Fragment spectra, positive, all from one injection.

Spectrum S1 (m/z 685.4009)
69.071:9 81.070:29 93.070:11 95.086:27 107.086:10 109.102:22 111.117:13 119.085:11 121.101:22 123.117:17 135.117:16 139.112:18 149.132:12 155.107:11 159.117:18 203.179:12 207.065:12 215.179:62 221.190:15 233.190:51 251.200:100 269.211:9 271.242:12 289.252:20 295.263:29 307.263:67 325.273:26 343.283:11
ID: Best ion formula, uncertain: C32H61O15+. A better scan would help confirm this. Eluted at 4.7 min.
Assigned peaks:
  69.071: C5H9+
  81.070: C6H9+
  93.070: C7H9+
  95.086: C7H11+
  107.086: C8H11+
  109.102: C8H13+
  111.117: C8H15+
  119.085: C9H11+
  121.101: C9H13+
  123.117: C9H15+
  135.117: C10H15+
  139.112: C9H15O+
  149.132: C11H17+
  155.107: C9H15O2+
  159.117: C12H15+
  203.179: C15H23+
  207.065: C11H11O4+
  215.179: C16H23+
  221.190: C15H25O+
  233.190: C16H25O+
  251.200: C16H27O2+
  269.211: C16H29O3+
  271.242: C20H31+
  289.252: C20H33O+
  295.263: C19H35O2+
  307.263: C20H35O2+
  325.273: C20H37O3+

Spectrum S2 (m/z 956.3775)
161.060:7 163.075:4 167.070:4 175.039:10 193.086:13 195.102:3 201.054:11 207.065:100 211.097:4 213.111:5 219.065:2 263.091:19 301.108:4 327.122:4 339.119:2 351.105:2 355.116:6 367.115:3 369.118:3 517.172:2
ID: Best ion formula, uncertain: C44H62NO22+. Another ion of the same compound would help confirm this. Eluted at 4.8 min.
Assigned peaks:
  161.060: C10H9O2+
  163.075: C10H11O2+
  175.039: C10H7O3+
  193.086: C11H13O3+
  201.054: C12H9O3+
  207.065: C11H11O4+
  263.091: C14H15O5+
  327.122: C19H19O5+

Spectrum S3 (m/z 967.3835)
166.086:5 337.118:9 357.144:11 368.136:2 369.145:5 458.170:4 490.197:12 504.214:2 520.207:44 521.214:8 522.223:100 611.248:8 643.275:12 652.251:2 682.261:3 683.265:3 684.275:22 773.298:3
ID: Best ion formula, uncertain: C47H59N4O18+. A better scan would help confirm this. Much of the strong signal is not assigned to this ion. Eluted at 4.8 min.

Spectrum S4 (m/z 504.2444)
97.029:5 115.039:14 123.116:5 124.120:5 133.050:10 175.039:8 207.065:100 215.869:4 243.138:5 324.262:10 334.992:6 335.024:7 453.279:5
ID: Ion formula C23H38NO11+; adduct and structure open. A better scan would help confirm this. Eluted at 4.8 min.
Assigned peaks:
  97.029: C5H5O2+
  115.039: C5H7O3+
  123.116: C9H15+
  133.050: C5H9O4+
  175.039: C10H7O3+
  207.065: C11H11O4+
  243.138: C16H19O2+

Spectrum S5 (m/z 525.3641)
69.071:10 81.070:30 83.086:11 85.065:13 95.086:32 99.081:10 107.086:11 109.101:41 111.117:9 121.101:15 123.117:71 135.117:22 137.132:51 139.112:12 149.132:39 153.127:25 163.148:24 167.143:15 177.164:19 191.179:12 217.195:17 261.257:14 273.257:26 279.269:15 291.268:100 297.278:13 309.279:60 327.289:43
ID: Best ion formula, uncertain: C26H53O10+. A better scan would help confirm this. Eluted at 4.9 min.
Assigned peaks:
  69.071: C5H9+
  81.070: C6H9+
  83.086: C6H11+
  85.065: C5H9O+
  95.086: C7H11+
  99.081: C6H11O+
  107.086: C8H11+
  109.101: C8H13+
  111.117: C8H15+
  121.101: C9H13+
  123.117: C9H15+
  135.117: C10H15+
  137.132: C10H17+
  139.112: C9H15O+
  149.132: C11H17+
  153.127: C10H17O+
  163.148: C12H19+
  167.143: C11H19O+
  177.164: C13H21+
  191.179: C14H23+
  217.195: C16H25+
  273.257: C20H33+
  279.269: C19H35O+
  297.278: C19H37O2+
  327.289: C20H39O3+ (C6H14O7 lost)

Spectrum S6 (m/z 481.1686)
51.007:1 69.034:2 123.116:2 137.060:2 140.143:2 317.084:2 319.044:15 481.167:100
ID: Small ions: 137.060 C8H9O2+, 123.116 C9H15+. Eluted at 4.9 min.

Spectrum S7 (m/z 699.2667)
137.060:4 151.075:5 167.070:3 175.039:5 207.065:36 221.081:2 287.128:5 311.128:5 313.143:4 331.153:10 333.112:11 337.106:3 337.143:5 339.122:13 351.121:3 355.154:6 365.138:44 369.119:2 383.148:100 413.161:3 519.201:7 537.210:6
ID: Best ion formula, uncertain: C36H43O14+. Another ion of the same compound would help confirm this. Eluted at 4.9 min.
Assigned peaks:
  151.075: C9H11O2+
  175.039: C10H7O3+
  207.065: C11H11O4+
  287.128: C17H19O4+
  311.128: C19H19O4+
  313.143: C19H21O4+
  331.153: C19H23O5+
  333.112: C21H17O4+
  337.143: C21H21O4+
  339.122: C20H19O5+
  355.154: C21H23O5+
  365.138: C22H21O5+
  383.148: C22H23O6+
  519.201: C30H31O8+ (C6H12O6 lost)

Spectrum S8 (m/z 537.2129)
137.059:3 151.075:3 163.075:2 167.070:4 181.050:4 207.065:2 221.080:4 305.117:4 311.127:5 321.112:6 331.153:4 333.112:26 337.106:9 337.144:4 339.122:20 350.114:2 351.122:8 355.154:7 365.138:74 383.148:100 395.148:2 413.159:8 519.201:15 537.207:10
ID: Tentative formulas, best first: C30H33O9+, score 0.83. Assuming C30H33O9+: main product ions: 519.201 C30H31O8+, 413.159 C23H25O7+, 383.148 C22H23O6+, 365.138 C22H21O5+, 355.154 C21H23O5+, 351.122 C21H19O5+, 339.122 C20H19O5+, 337.144 C21H21O4+, 337.106 C20H17O5+, 333.112 C21H17O4+, 321.112 C20H17O4+, 305.117 C20H17O3+, 221.080 C12H13O4+, 181.050 C9H9O4+, 167.070 C9H11O3+. Eluted at 4.9 min.

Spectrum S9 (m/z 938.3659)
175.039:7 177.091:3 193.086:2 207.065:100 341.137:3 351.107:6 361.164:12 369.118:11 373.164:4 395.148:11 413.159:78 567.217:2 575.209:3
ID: Best ion formula, uncertain: C44H60NO21+. Eluted at 4.9 min.
Assigned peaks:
  175.039: C10H7O3+
  207.065: C11H11O4+
  351.107: C17H19O8+
  361.164: C20H25O6+
  369.118: C17H21O9+
  395.148: C23H23O6+
  413.159: C23H25O7+

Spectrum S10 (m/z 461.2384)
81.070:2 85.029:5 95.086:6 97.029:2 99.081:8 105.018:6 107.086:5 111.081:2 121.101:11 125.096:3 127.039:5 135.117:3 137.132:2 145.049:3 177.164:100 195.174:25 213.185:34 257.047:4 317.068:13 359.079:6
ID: Ion C22H37O10+, likely [M+H]+ of C22H36O10; structure open. Eluted at 5.0 min.
Assigned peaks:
  85.029: C4H5O2+
  95.086: C7H11+
  99.081: C6H11O+
  105.018: C3H5O4+
  107.086: C8H11+
  121.101: C9H13+
  127.039: C6H7O3+
  177.164: C13H21+
  195.174: C13H23O+
  213.185: C13H25O2+

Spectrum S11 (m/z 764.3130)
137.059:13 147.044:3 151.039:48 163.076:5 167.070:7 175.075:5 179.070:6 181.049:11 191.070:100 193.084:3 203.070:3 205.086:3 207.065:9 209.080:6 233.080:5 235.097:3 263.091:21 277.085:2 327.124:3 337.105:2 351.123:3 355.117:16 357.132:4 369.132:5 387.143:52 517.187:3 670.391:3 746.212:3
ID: Tentatively COc1cc(C2OC(c3cc(OC)c(OC(CO)C(O)c4ccc(OC5OC(CO)C(O)C(O)C5O)c(OC)c4)c(OC)c3)C3COCC23)ccc1O or a related isomer (C37H46O16, [M+NH4]+). Eluted at 5.0 min.
Assigned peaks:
  137.059: C8H9O2+
  151.039: C8H7O3+
  163.076: C10H11O2+
  167.070: C9H11O3+
  175.075: C11H11O2+
  179.070: C10H11O3+
  181.049: C9H9O4+
  191.070: C11H11O3+
  207.065: C11H11O4+
  209.080: C11H13O4+
  233.080: C13H13O4+
  263.091: C14H15O5+
  355.117: C20H19O6+
  387.143: C21H23O7+

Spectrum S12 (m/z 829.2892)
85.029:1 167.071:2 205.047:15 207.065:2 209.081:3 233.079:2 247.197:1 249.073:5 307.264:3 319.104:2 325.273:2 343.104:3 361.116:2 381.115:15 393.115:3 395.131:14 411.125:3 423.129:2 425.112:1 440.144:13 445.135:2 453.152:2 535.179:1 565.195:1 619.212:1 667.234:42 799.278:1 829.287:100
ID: Ion C39H50NaO18+, likely [M+Na]+ of C39H50O18; structure open. Eluted at 5.0 min.
Structure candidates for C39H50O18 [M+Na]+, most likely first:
  COc1cc(C2OCC3C(c4cc(OC)c(OC(CO)C(O)c5cc(OC)c(OC6OC(CO)C(O)C(O)C6O)c(OC)c5)c(OC)c4)OCC23)cc(OC)c1O (0.29)
  COc1cc(C(O)C(CO)Oc2c(OC)cc(C3OCC4C(c5cc(OC)c(OC6OC(CO)C(O)C(O)C6O)c(OC)c5)OCC34)cc2OC)cc(OC)c1O (0.07)
  COc1cc(C2OCC3C(c4cc(OC)c(OC(CO)C(O)c5ccc(OC)c(OC6OC(CO)C(O)C(O)C6O)c5OC)c(OC)c4)OCC23)cc(OC)c1O (in silico) (0.03)
  something else (0.61)
Assigned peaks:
  167.071: C9H11O3+
  205.047: C9H10NaO4+
  207.065: C11H11O4+
  209.081: C11H13O4+
  249.073: C11H14NaO5+
  307.264: C20H35O2+
  381.115: C16H22NaO9+
  393.115: C17H22NaO9+
  395.131: C17H24NaO9+
  411.125: C17H24NaO10+
  423.129: C20H23O10+
  440.144: C22H25NaO8+•
  829.287: C39H50NaO18+ (precursor)

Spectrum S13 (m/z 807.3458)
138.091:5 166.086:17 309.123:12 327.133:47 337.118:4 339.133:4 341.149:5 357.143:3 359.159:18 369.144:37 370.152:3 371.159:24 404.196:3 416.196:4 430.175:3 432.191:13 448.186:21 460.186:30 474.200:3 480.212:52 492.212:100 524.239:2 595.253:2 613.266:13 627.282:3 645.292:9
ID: Tentatively C=CC1=C(C)C(Cc2[nH]c(C3c4[nH]c(Cc5[nH]c(C=O)c(C)c5CCOC5OC(CO)C(O)C(O)C5O)c(C)c4C(=O)C3C(=O)OC)c(CCC(=O)O)c2C)NC1=O or a related isomer (C41H50N4O13, [M+H]+). Eluted at 5.0 min.
Structure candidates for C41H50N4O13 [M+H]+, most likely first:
  C=CC1=C(C)C(Cc2[nH]c(C3c4[nH]c(Cc5[nH]c(C=O)c(C)c5CCOC5OC(CO)C(O)C(O)C5O)c(C)c4C(=O)C3C(=O)OC)c(CCC(=O)O)c2C)NC1=O (0.59)
  something else (0.41)
Assigned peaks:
  138.091: C8H12NO+
  166.086: C9H12NO2+
  309.123: C18H17N2O3+
  327.133: C18H19N2O4+
  339.133: C19H19N2O4+
  341.149: C19H21N2O4+
  359.159: C19H23N2O5+
  369.144: C20H21N2O5+
  371.159: C20H23N2O5+
  416.196: C25H26N3O3+
  432.191: C25H26N3O4+
  448.186: C25H26N3O5+
  460.186: C26H26N3O5+
  480.212: C26H30N3O6+
  492.212: C27H30N3O6+
  645.292: C35H41N4O8+ (C6H10O5 lost)

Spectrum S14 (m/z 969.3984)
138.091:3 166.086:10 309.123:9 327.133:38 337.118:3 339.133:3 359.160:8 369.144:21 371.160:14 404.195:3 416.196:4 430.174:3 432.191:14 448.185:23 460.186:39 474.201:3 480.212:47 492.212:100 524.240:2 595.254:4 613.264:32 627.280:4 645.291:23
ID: Ion C47H61N4O18+, likely [M+H]+ of C47H60N4O18; structure open. Eluted at 5.0 min.
Structure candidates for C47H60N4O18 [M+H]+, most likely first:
  C=CC1=C(C)C(Cc2[nH]c(C3c4[nH]c(Cc5[nH]c(C=O)c(C)c5CCOC5OC(COC6OC(CO)C(O)C(O)C6O)C(O)C(O)C5O)c(C)c4C(=O)C3C(=O)OC)c(CCC(=O)O)c2C)NC1=O (in silico) (0.04)
  C=CC1=C(C)C(Cc2[nH]c(C3c4[nH]c(Cc5[nH]c(C=O)c(C)c5CCOC5OC(CO)C(O)C(O)C5OC5OC(CO)C(O)C(O)C5O)c(C)c4C(=O)C3C(=O)OC)c(CCC(=O)O)c2C)NC1=O (in silico) (0.03)
  C=CC1=C(C)C(Cc2[nH]c(C3c4[nH]c(Cc5[nH]c(C=O)c(C)c5CCOC5OC(CO)C(O)C(O)C5O)c(C)c4C(=O)C3C(=O)OC)c(CCC(=O)OC3OC(CO)C(O)C(O)C3O)c2C)NC1=O (in silico) (0.03)
  something else (0.90)
Assigned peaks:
  166.086: C9H12NO2+
  309.123: C18H17N2O3+
  327.133: C18H19N2O4+
  359.160: C19H23N2O5+
  369.144: C20H21N2O5+
  371.160: C20H23N2O5+
  416.196: C25H26N3O3+
  432.191: C25H26N3O4+
  448.185: C25H26N3O5+
  460.186: C26H26N3O5+
  480.212: C26H30N3O6+
  492.212: C27H30N3O6+

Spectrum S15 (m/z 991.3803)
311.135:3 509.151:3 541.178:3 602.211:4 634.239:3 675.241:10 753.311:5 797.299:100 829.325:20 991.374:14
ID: Ion C47H60N4NaO18+, likely [M+Na]+ of C47H60N4O18; structure open. Another ion of the same compound would help confirm this. Eluted at 5.0 min.
Assigned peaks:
  602.211: C30H33N3NaO9+
  991.374: C47H60N4NaO18+ (precursor)

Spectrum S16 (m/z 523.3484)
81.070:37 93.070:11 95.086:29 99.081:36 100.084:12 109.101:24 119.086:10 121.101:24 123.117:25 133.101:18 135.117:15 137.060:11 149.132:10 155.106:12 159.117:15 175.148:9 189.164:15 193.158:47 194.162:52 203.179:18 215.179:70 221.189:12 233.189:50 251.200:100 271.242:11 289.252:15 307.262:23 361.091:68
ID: Small ions: 159.117 C12H15+, 155.106 C9H15O2+, 149.132 C11H17+, 137.060 C8H9O2+, 135.117 C10H15+, 133.101 C10H13+, 123.117 C9H15+, 121.101 C9H13+, 119.086 C9H11+, 109.101 C8H13+, 99.081 C6H11O+, 95.086 C7H11+, 93.070 C7H9+. Eluted at 5.0 min.

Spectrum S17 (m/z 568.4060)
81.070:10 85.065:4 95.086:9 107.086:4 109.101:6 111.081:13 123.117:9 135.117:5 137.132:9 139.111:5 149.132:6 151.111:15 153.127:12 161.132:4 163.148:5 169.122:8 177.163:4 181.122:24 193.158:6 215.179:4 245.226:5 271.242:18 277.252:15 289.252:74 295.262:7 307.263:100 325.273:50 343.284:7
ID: Small ions: 169.122 C10H17O2+, 163.148 C12H19+, 153.127 C10H17O+, 151.111 C10H15O+, 149.132 C11H17+, 137.132 C10H17+, 123.117 C9H15+, 111.081 C7H11O+, 109.101 C8H13+, 95.086 C7H11+, 81.070 C6H9+. Eluted at 5.0 min.

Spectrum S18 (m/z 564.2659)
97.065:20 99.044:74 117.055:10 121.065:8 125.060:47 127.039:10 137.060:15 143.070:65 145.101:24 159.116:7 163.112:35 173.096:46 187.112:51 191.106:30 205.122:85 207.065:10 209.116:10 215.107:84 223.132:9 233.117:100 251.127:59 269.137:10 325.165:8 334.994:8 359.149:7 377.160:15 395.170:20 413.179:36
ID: Small ions: 173.096 C12H13O+, 163.112 C11H15O+, 145.101 C11H13+, 143.070 C7H11O3+, 127.039 C6H7O3+, 125.060 C7H9O2+, 121.065 C8H9O+, 117.055 C5H9O3+, 99.044 C5H7O2+, 97.065 C6H9O+. Eluted at 5.0 min.

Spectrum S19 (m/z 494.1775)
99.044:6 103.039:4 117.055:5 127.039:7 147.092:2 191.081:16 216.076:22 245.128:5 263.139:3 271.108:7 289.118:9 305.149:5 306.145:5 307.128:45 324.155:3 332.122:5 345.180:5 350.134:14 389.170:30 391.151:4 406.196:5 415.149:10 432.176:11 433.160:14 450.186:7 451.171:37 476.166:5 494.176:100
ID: Tentative formulas, best first: C22H28N3O10+, score 0.41. Precursor loses HNCO to 451.171. Small ions: 147.092 C9H11N2+, 127.039 C6H7O3+, 117.055 C5H9O3+, 103.039 C4H7O3+, 99.044 C5H7O2+. Eluted at 5.0 min.

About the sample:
Organism: Iris sibirica
Mass spectrometer: Orbitrap Fusion
Study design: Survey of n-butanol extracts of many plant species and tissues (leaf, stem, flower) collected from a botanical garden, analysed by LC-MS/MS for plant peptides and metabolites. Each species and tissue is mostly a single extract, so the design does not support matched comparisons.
Material: leaf
Setting: botanical garden, adult live plants
Study: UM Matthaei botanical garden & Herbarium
